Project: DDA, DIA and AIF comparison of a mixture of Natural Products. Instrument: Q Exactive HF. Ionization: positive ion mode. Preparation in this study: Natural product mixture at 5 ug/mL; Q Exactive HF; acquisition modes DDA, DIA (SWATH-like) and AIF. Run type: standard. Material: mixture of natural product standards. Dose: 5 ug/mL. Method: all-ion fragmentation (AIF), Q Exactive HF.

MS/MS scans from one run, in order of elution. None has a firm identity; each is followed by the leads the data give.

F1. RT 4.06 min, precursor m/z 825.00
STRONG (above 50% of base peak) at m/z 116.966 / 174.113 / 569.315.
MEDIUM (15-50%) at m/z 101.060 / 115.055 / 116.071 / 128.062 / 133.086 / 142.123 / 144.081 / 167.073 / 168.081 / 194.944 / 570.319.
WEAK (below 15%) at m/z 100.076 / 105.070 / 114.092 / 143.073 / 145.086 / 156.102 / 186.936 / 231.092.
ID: Low-mass fragments fit 174.113 C8H16NO3+, 156.102 C8H14NO2+, 144.081 C10H10N+, 142.123 C8H16NO+, 133.086 C6H13O3+, 116.071 C5H10NO2+, 115.055 C9H7+, 114.092 C6H12NO+, 105.070 C8H9+, 101.060 C5H9O2+, 100.076 C5H10NO+. Often a marker: 133.086 (polyethylene glycol unit); isomers are possible. No confident formula. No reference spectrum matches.

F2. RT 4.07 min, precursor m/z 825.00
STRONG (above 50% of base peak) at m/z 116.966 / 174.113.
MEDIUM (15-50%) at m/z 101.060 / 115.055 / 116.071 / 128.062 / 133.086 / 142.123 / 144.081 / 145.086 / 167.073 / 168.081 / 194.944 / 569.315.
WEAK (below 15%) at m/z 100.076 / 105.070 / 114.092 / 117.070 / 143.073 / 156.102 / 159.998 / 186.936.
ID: Low-mass fragments fit 174.113 C8H16NO3+, 156.102 C8H14NO2+, 144.081 C10H10N+, 142.123 C8H16NO+, 133.086 C6H13O3+, 117.070 C9H9+, 116.071 C5H10NO2+, 115.055 C9H7+, 114.092 C6H12NO+, 105.070 C8H9+, 101.060 C5H9O2+, 100.076 C5H10NO+. Often a marker: 133.086 (polyethylene glycol unit); isomers are possible. No confident formula. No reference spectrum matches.

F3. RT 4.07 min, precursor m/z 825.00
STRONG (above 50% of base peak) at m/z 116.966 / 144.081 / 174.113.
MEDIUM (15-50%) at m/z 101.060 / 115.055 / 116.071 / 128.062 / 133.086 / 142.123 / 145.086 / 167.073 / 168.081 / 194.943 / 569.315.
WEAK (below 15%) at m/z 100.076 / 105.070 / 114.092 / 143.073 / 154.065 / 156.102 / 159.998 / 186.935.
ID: Low-mass fragments fit 174.113 C8H16NO3+, 156.102 C8H14NO2+, 144.081 C10H10N+, 142.123 C8H16NO+, 133.086 C6H13O3+, 116.071 C5H10NO2+, 115.055 C9H7+, 114.092 C6H12NO+, 105.070 C8H9+, 101.060 C5H9O2+, 100.076 C5H10NO+. Often a marker: 133.086 (polyethylene glycol unit); isomers are possible. No confident formula. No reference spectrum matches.

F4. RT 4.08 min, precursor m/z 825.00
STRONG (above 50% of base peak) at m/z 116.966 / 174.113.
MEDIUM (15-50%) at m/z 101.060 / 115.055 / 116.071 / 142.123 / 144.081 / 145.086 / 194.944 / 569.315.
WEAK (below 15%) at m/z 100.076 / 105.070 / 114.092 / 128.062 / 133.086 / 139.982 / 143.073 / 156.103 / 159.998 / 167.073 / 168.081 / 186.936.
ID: Low-mass fragments fit 174.113 C8H16NO3+, 156.103 C8H14NO2+, 144.081 C10H10N+, 142.123 C8H16NO+, 133.086 C6H13O3+, 116.071 C5H10NO2+, 115.055 C9H7+, 114.092 C6H12NO+, 105.070 C8H9+, 101.060 C5H9O2+, 100.076 C5H10NO+. No confident formula. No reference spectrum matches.

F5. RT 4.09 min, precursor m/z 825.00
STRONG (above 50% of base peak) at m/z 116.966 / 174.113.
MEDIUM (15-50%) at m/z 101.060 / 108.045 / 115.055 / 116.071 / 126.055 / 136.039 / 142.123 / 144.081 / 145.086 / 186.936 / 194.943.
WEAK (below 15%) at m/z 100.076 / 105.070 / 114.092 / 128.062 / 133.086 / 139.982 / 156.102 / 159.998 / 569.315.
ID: Low-mass fragments fit 174.113 C8H16NO3+, 156.102 C8H14NO2+, 144.081 C10H10N+, 142.123 C8H16NO+, 133.086 C6H13O3+, 126.055 C6H8NO2+, 116.071 C5H10NO2+, 115.055 C9H7+, 114.092 C6H12NO+, 108.045 C6H6NO+, 105.070 C8H9+, 101.060 C5H9O2+, 100.076 C5H10NO+. No confident formula. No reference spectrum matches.

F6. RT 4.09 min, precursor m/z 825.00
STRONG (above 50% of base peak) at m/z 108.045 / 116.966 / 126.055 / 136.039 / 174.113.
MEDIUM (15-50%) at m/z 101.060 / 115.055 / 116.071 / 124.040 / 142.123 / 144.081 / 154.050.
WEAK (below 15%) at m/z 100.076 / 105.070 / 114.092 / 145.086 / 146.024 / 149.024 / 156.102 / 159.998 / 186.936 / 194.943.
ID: Low-mass fragments fit 174.113 C8H16NO3+, 156.102 C8H14NO2+, 154.050 C7H8NO3+, 144.081 C10H10N+, 142.123 C8H16NO+, 126.055 C6H8NO2+, 124.040 C6H6NO2+, 116.071 C5H10NO2+, 115.055 C9H7+, 114.092 C6H12NO+, 108.045 C6H6NO+, 105.070 C8H9+, 101.060 C5H9O2+, 100.076 C5H10NO+. No confident formula. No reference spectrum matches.

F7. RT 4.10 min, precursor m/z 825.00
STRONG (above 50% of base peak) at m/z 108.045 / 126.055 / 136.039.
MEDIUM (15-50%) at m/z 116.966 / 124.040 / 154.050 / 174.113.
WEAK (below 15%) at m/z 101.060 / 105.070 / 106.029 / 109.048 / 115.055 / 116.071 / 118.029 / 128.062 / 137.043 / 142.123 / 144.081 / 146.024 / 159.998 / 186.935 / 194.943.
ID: Low-mass fragments fit 174.113 C8H16NO3+, 154.050 C7H8NO3+, 144.081 C10H10N+, 142.123 C8H16NO+, 126.055 C6H8NO2+, 124.040 C6H6NO2+, 116.071 C5H10NO2+, 115.055 C9H7+, 108.045 C6H6NO+, 101.060 C5H9O2+. No confident formula. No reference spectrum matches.

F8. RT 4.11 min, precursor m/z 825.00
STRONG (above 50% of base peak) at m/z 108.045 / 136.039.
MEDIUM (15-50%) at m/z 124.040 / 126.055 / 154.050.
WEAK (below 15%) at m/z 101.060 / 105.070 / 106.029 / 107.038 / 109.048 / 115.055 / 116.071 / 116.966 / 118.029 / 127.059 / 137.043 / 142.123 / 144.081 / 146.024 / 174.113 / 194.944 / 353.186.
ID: Low-mass fragments fit 174.113 C8H16NO3+, 154.050 C7H8NO3+, 126.055 C6H8NO2+, 124.040 C6H6NO2+, 108.045 C6H6NO+. No confident formula. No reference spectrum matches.
